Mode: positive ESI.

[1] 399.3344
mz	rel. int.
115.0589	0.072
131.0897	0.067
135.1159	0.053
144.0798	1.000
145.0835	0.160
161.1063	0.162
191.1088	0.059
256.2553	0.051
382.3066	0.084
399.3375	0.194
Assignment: Ranked ion formulas (unconfirmed): C26H43N2O+ (49% of fragment height); C21H43N4O3+ (70% of fragment height). If right, neutral C26H42N2O, [M+H]+. If C26H43N2O+: fragments: 161.1063 C10H13N2+, 144.0798 C10H10N+, 135.1159 C10H15+. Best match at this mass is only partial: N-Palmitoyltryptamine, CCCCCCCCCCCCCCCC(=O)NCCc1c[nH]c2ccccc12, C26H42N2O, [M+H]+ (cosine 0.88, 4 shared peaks). Retention time: 517 s.

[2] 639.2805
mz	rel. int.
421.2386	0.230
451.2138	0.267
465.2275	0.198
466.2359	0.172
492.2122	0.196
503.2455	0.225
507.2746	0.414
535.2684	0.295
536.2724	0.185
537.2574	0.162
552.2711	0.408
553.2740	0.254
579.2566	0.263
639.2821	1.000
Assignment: Tentative composition C36H39N4O7+. Likely class: Tetrapyrroles and derivatives. Confidence 0.59. Retention time: 517 s.
Annotated peaks: 421.2386 C28H29N4+ | 466.2359 C31H32NO3+ (C5H7N3O4 lost) | 492.2122 C27H30N3O6+ (C9H9NO lost) | 503.2455 C34H33NO3+• | 579.2566 C34H35N4O5+ (C2H4O2 lost) | 639.2821 C36H39N4O7+ (precursor)

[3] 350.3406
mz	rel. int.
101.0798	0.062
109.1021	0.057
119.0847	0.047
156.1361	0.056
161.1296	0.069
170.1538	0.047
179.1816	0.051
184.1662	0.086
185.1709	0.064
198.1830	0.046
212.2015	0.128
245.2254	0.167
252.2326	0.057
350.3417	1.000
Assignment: Composition C23H44NO+; not identified further. Retention time: 521 s.

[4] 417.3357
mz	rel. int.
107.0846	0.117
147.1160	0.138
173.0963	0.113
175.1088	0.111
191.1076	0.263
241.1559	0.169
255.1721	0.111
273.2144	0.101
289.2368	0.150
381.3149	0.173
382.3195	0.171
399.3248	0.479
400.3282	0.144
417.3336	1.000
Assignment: Composition C27H45O3+; not identified further. Retention time: 530 s.

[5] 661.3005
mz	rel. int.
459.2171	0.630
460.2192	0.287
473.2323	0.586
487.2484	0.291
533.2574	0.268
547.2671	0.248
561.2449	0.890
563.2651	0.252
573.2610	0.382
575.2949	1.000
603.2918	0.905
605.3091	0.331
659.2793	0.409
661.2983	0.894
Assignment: Formula: undetermined. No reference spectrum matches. Retention time: 531 s.

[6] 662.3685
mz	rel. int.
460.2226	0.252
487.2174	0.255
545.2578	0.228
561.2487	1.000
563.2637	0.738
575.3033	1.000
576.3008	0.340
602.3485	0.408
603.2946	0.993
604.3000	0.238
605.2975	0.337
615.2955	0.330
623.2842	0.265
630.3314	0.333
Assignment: Neutral losses: C3H9N to 603.2946, C2H4O2 to 602.3485. Formula: undetermined. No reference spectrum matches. Retention time: 535 s.

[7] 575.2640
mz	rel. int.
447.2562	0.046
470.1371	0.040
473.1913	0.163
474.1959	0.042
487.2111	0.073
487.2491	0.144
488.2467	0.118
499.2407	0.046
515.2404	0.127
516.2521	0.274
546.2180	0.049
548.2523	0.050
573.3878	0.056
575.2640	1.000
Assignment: Neutral losses: HCN to 548.2523, C2H4O2 to 515.2404. Formula: undetermined. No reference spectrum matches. Retention time: 538 s.

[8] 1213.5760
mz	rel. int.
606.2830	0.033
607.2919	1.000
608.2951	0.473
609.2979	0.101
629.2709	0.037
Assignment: Tentative composition C72H77N8O10+. Much of the strong signal is not assigned to this ion. Retention time: 545 s.

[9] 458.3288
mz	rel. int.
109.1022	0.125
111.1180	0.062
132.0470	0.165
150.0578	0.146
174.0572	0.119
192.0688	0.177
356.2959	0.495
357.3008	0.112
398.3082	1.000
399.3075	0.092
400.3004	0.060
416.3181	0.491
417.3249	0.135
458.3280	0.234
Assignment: Neutral losses: C2H2O to 416.3181, C2H4O2 to 398.3082. Ranked ion formulas (unconfirmed): C25H48NO4S+ (80% of fragment height). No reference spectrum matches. Retention time: 550 s.

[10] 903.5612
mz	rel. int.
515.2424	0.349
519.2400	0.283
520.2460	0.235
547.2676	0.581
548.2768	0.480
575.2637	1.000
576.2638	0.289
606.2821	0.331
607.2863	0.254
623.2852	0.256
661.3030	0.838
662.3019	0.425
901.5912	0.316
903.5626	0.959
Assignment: Tentative composition C55H75N4O7+. This spectrum alone may not be enough to confirm it. Confidence 0.63. Retention time: 573 s.
Annotated peaks: 519.2400 C32H31N4O3+ | 520.2460 C34H34NO4+ | 548.2768 C36H38NO4+ | 575.2637 C35H35N4O4+ | 606.2821 C38H40NO6+ | 607.2863 C36H39N4O5+ | 623.2852 C36H39N4O6+ | 661.3030 C39H41N4O6+ | 903.5626 C55H75N4O7+ (precursor)

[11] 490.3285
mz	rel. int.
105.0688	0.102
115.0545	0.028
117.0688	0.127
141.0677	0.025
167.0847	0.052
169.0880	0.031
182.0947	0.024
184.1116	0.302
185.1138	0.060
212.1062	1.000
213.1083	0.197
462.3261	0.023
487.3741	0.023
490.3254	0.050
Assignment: Small ions: 117.0688 C9H9+, 105.0688 C8H9+. Formula: undetermined. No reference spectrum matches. Retention time: 575 s.

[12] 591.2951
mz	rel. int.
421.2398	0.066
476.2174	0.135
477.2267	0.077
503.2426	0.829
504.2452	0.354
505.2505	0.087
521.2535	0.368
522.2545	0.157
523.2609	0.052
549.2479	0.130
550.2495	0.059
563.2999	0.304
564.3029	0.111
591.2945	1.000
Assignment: Neutral losses: CO to 563.2999, C3H6 to 549.2479. Formula: undetermined. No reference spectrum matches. Retention time: 594 s.

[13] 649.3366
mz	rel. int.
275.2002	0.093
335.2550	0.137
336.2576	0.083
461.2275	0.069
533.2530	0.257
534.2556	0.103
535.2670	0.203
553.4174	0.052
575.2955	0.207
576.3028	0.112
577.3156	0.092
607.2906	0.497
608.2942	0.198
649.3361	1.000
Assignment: Neutral losses: C3H6 to 607.2906. Formula: undetermined. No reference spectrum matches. Retention time: 594 s.

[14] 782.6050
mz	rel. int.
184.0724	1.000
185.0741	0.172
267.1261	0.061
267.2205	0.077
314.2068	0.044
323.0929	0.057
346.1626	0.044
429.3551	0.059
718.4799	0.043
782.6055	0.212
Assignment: Tentative composition C45H85NO7P+. Likely class: Glycerophospholipids. Confidence 0.82. Retention time: 608 s.
Annotated peaks: 184.0724 C5H15NO4P+ | 314.2068 C13H33NO5P+ | 782.6055 C45H85NO7P+ (precursor)

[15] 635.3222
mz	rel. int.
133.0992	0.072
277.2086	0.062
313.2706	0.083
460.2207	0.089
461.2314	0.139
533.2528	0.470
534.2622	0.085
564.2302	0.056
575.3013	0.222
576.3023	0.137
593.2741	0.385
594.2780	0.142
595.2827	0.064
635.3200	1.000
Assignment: Neutral losses: C3H6 to 593.2741, C2H4O2 to 575.3013. Formula: undetermined. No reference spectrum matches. Retention time: 610 s.

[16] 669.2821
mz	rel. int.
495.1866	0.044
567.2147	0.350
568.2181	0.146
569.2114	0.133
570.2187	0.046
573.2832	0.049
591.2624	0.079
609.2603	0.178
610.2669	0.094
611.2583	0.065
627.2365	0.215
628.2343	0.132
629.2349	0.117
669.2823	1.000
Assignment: Neutral losses: C3H6 to 627.2365, C2H4O2 to 609.2603. Formula: undetermined. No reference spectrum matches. Retention time: 632 s.

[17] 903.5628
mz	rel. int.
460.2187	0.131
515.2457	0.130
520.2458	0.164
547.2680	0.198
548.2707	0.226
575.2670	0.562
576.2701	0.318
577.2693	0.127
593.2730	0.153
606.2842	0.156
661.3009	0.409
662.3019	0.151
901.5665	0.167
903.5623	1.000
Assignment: Tentative composition C55H75N4O7+. This spectrum alone may not be enough to confirm it. Confidence 0.65. Retention time: 636 s.
Annotated peaks: 515.2457 C26H35N4O7+ | 520.2458 C34H34NO4+ | 575.2670 C37H37NO5+• | 593.2730 C35H37N4O5+ | 606.2842 C38H40NO6+ | 661.3009 C39H41N4O6+ | 903.5623 C55H75N4O7+ (precursor)

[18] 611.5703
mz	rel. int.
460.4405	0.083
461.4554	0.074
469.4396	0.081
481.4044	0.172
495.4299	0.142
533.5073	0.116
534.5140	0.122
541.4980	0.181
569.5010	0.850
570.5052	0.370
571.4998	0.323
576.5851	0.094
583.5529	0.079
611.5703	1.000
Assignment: Likely inorganic or metal-containing ion. Confidence 0.80. Retention time: 658 s.

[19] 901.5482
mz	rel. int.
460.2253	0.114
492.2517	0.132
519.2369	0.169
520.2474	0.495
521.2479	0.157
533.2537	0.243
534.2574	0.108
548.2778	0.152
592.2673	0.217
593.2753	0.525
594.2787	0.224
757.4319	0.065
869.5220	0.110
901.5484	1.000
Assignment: Tentative composition C55H73N4O7+. This spectrum alone may not be enough to confirm it. Confidence 0.51. Retention time: 675 s.
Annotated peaks: 460.2253 C32H30NO2+ | 492.2517 C33H34NO3+ | 520.2474 C34H34NO4+ | 548.2778 C36H38NO4+ | 592.2673 C37H38NO6+ | 593.2753 C35H37N4O5+ | 869.5220 C54H69N4O6+ (CH4O lost) | 901.5484 C55H73N4O7+ (precursor)
Possible structures for C55H72N4O7 [M+H]+ (probability): C=Cc1c(C)c2cc3nc(c4c5[nH]c(cc6nc(cc1[nH]2)C(C=O)=C6CC)c(C)c5C(=O)C4(O)C(=O)OC)C(CCC(=O)OCC=C(C)CCCC(C)CCCC(C)CCCC(C)C)C3C 0.23 | none of these 0.77

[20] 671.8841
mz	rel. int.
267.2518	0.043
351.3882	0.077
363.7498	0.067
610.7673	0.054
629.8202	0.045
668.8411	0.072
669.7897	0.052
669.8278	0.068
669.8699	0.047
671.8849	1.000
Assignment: Likely inorganic or metal-containing ion. Confidence 0.65. Retention time: 696 s.

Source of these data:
Species: Alcyonacea (coral)
Acquired on: maXis 4G
Preparation in this study: Extracts analysed on a maXis 4G Q-TOF mass spectrometer.
Sample: material: coral extract; method: maXis 4G, LC-MS/MS
Dataset: SIO coral
Accession: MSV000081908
